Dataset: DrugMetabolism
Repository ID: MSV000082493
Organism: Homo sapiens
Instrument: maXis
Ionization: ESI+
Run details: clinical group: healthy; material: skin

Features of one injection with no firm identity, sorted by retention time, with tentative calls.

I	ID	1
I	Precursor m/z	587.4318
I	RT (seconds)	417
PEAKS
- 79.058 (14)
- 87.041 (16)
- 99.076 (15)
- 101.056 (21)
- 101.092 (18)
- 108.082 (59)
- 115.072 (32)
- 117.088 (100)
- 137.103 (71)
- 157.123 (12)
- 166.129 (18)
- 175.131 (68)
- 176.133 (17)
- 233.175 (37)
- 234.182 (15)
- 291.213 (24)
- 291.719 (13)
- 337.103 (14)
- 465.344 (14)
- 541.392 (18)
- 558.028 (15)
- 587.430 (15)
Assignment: Neutral losses: C2H6O to 541.392. Fragments with one fitting formula: 108.082 C7H10N+.

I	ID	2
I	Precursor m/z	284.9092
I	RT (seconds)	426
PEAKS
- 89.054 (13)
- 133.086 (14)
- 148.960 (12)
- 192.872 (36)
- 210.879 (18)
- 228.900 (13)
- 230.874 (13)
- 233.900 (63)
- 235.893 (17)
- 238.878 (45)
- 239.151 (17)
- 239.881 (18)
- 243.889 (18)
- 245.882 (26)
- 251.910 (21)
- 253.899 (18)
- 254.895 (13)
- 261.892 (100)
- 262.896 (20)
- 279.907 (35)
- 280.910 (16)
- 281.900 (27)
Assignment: Reads as inorganic or metal-containing ion. This scan alone may not settle the call. Confidence 0.72.

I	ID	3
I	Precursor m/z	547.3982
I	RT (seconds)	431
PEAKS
- 113.129 (20)
- 126.997 (7)
- 137.100 (12)
- 151.105 (7)
- 165.016 (7)
- 193.013 (20) "C9H5O5+"
- 215.132 (7)
- 224.111 (7)
- 244.130 (8)
- 252.287 (7)
- 298.347 (11)
- 305.139 (100) "C17H21O5+"
- 306.143 (44)
- 323.147 (54) "C17H23O6+"
- 337.106 (10)
- 372.396 (9)
- 483.069 (7)
- 511.269 (10)
- 515.368 (7) "C32H51O5+ (CH4O lost)"
- 515.791 (8)
- 524.406 (7)
- 545.388 (10)
Assignment: Ion C33H55O6+, likely [M+H]+ of C33H54O6; structure open. Likely class: Benzene and substituted derivatives. Confidence 0.80.
Ranked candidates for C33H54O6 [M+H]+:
Tris(2-ethylhexyl)trimellitate, CCCCC(CC)COC(=O)c1ccc(C(=O)OCC(CC)CCCC)c(C(=O)OCC(CC)CCCC)c1 (0.30)
trioctyl benzene-1,2,4-tricarboxylate, CCCCCCCCOC(=O)c1ccc(C(=O)OCCCCCCCC)c(C(=O)OCCCCCCCC)c1 (0.17)
trioctan-2-yl benzene-1,2,4-tricarboxylate, CCCCCCC(C)OC(=O)c1ccc(C(=O)OC(C)CCCCCC)c(C(=O)OC(C)CCCCCC)c1 (0.04)
something else (0.49)

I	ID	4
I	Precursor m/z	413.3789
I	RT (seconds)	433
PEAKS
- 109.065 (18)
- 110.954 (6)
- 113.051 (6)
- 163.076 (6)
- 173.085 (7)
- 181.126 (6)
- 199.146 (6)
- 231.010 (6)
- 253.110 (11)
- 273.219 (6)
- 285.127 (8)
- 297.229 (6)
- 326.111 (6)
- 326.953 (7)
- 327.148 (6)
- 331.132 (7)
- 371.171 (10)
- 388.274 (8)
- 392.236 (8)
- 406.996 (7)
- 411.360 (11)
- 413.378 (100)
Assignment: Tentative composition C29H49O+. This scan alone may not settle the call.

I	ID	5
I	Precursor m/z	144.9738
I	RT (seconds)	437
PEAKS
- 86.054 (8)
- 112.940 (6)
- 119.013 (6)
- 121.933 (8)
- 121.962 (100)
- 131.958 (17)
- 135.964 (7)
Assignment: Reads as inorganic or metal-containing ion. This scan alone may not settle the call. Confidence 0.70.

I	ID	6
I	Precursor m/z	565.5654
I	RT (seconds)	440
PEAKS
- 234.981 (4)
- 270.866 (4)
- 281.293 (14) "C18H37N2+"
- 282.281 (80) "C18H36NO+"
- 283.285 (12)
- 299.308 (15)
- 309.328 (14) "C20H41N2+"
- 310.311 (87) "C20H40NO+"
- 311.316 (16)
- 327.332 (14)
- 327.378 (5)
- 565.567 (100) "precursor"
Assignment: Likely N-[2-(hexadecanoylamino)ethyl]octadecanamide, CCCCCCCCCCCCCCCCCC(=O)NCCNC(=O)CCCCCCCCCCCCCCC or a close isomer (C36H72N2O2, [M+H]+). Confidence 0.71.
Ranked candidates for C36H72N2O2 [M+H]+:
N-[2-(hexadecanoylamino)ethyl]octadecanamide, CCCCCCCCCCCCCCCCCC(=O)NCCNC(=O)CCCCCCCCCCCCCCC (0.71)
something else (0.29)

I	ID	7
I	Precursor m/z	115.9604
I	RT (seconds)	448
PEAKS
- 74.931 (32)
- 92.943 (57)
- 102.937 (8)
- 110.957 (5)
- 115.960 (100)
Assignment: Reads as inorganic or metal-containing ion. Confidence 0.80.

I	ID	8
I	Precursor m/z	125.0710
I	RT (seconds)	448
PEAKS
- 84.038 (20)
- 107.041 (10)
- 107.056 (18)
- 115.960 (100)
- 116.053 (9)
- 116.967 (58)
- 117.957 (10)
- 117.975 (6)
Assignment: Reads as inorganic or metal-containing ion. Confidence 0.80.
